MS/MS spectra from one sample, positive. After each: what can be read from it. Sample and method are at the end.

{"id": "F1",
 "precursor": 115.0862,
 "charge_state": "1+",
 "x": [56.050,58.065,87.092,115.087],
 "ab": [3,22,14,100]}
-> Tentatively 1,3-Dimethyl-2-imidazolidinone, CN1CCN(C)C1=O (C5H10N2O, [M+H]+). (p = 0.68). It comes off at 5.8 min.
Possible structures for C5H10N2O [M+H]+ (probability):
- 1,3-Dimethyl-2-imidazolidinone, CN1CCN(C)C1=O 0.68
- 1-methylpiperazin-2-one, CN1CCNCC1=O 0.07
- something else 0.25
Assigned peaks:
- 56.050 C3H6N+ (C2H5NO lost)
- 58.065 C3H8N+ (C2H3NO lost)
- 87.092 C4H11N2+ (CO lost)
- 115.087 C5H11N2O+ (precursor)

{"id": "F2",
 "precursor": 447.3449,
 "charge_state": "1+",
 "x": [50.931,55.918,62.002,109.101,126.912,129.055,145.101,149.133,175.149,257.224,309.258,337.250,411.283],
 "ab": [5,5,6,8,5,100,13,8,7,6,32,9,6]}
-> Best ion formula, uncertain: C28H47O4+. (p = 0.64). It comes off at 5.8 min.
Possible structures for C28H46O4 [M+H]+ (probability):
- CC(CCC(=O)OC(C)(C)C)C1CCC2C3CCC4CC(O)CCC4(C)C3CC(=O)C12C (in silico) 0.05
- CCCCOC(=O)CCC(C)C1CCC2C3CCC4CC(O)CCC4(C)C3CC(=O)C12C (in silico) 0.04
- CC(C)COC(=O)CCC(C)C1CCC2C3CCC4CC(O)CCC4(C)C3CC(=O)C12C (in silico) 0.03
- something else 0.88
Assigned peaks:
- 109.101 C8H13+
- 129.055 C6H9O3+
- 145.101 C11H13+
- 149.133 C11H17+
- 175.149 C13H19+

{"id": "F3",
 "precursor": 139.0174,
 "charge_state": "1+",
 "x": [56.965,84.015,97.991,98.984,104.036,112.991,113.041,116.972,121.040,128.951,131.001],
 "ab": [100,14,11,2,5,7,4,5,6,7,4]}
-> Likely calcium adduct ion: CaC4H7N2O+. (p = 0.92). It comes off at 5.8 min.

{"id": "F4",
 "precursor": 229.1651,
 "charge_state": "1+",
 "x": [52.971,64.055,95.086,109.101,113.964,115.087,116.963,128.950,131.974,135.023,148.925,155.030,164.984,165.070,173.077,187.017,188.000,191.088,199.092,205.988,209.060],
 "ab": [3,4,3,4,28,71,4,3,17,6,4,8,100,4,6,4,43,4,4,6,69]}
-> The ion is C10H21N4O2+. This scan alone may not settle the call. Some main peaks are unassigned, so the spectrum may be mixed. It comes off at 5.8 min.

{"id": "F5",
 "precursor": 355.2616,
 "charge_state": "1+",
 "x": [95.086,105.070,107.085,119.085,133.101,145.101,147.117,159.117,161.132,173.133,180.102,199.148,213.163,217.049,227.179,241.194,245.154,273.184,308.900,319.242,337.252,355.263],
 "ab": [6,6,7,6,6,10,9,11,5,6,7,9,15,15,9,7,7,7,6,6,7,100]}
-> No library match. No formula scored well. Mass differences fit H2O to 337.252, 2 H2O to 319.242. Low-mass fragments fit 173.133 C13H17+, 161.132 C12H17+, 159.117 C12H15+, 147.117 C11H15+, 145.101 C11H13+, 133.101 C10H13+, 119.085 C9H11+, 107.085 C8H11+, 105.070 C8H9+, 95.086 C7H11+. It comes off at 5.8 min.

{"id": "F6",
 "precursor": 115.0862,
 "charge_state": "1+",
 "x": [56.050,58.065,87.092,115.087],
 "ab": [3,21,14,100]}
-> Tentatively 1,3-Dimethyl-2-imidazolidinone, CN1CCN(C)C1=O (C5H10N2O, [M+H]+). (p = 0.68). It comes off at 5.9 min.
Possible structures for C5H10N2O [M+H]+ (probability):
- 1,3-Dimethyl-2-imidazolidinone, CN1CCN(C)C1=O 0.68
- 1-methylpiperazin-2-one, CN1CCNCC1=O 0.07
- something else 0.25
Assigned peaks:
- 56.050 C3H6N+ (C2H5NO lost)
- 58.065 C3H8N+ (C2H3NO lost)
- 87.092 C4H11N2+ (CO lost)
- 115.087 C5H11N2O+ (precursor)

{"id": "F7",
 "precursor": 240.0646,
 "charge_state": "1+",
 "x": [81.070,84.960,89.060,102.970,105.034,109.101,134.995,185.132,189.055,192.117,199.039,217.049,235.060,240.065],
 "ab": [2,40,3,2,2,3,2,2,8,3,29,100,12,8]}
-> Likely calcium adduct ion: CaC8H14N3O3+. (p = 0.84). It comes off at 5.9 min.

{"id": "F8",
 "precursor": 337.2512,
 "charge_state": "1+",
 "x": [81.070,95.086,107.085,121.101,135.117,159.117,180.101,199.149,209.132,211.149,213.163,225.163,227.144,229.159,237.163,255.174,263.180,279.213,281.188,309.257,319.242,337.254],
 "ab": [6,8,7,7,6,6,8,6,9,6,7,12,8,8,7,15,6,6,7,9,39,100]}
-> Best ion formula, uncertain: C24H33O+. This scan alone may not settle the call. (p = 0.89). It comes off at 5.9 min.
Assigned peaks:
- 81.070 C6H9+
- 95.086 C7H11+
- 107.085 C8H11+
- 121.101 C9H13+
- 135.117 C10H15+
- 159.117 C12H15+
- 199.149 C15H19+
- 209.132 C16H17+
- 211.149 C16H19+
- 213.163 C16H21+
- 225.163 C17H21+
- 227.144 C16H19O+
- 229.159 C16H21O+
- 237.163 C18H21+
- 255.174 C18H23O+ (C6H10 lost)
- 263.180 C20H23+ (C4H10O lost)
- 309.257 C23H33+ (CO lost)
- 319.242 C24H31+ (H2O lost)
- 337.254 C24H33O+ (precursor)

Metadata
Sample origin: Panthera leo
Instrument: Q Exactive
Method: LC-MS/MS, Q Exactive, DDA
Material: feces
Extract: 50% methanol
Data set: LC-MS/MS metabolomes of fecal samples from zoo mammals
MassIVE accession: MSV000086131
